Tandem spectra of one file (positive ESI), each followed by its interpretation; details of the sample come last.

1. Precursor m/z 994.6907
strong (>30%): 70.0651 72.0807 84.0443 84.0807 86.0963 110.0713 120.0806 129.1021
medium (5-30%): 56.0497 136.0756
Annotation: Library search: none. No formula scored well. Fragments with one fitting formula: 136.0756 C8H10NO+, 129.1021 C6H13N2O+, 120.0806 C8H10N+, 110.0713 C5H8N3+, 86.0963 C5H12N+, 84.0807 C5H10N+, 84.0443 C4H6NO+, 72.0807 C4H10N+, 70.0651 C4H8N+, 56.0497 C3H6N+. Commonly read as 136.0756 (tyrosine immonium), 120.0806 (phenylalanine immonium), 110.0713 (histidine immonium), though other structures fit. Retention 309 s.

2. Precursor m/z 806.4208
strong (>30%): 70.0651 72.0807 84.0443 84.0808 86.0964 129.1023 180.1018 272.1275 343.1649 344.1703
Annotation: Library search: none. No formula scored well. Fragments with one fitting formula: 129.1023 C6H13N2O+, 86.0964 C5H12N+, 84.0808 C5H10N+, 84.0443 C4H6NO+, 72.0807 C4H10N+, 70.0651 C4H8N+. Commonly read as 86.0964 (leucine or isoleucine immonium), 84.0808 (lysine or pipecolate immonium), 84.0443 (glutamate or glutamine fragment), though other structures fit. Retention 310 s.

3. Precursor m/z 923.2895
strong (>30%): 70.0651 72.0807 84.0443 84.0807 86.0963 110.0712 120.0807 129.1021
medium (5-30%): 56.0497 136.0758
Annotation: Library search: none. No formula scored well. Fragments with one fitting formula: 136.0758 C8H10NO+, 129.1021 C6H13N2O+, 120.0807 C8H10N+, 110.0712 C5H8N3+, 86.0963 C5H12N+, 84.0807 C5H10N+, 84.0443 C4H6NO+, 72.0807 C4H10N+, 70.0651 C4H8N+, 56.0497 C3H6N+. Commonly read as 136.0758 (tyrosine immonium), 120.0807 (phenylalanine immonium), 110.0712 (histidine immonium), though other structures fit. Retention 310 s.

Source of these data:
Species: Mus musculus
Acquired on: Q Exactive
Study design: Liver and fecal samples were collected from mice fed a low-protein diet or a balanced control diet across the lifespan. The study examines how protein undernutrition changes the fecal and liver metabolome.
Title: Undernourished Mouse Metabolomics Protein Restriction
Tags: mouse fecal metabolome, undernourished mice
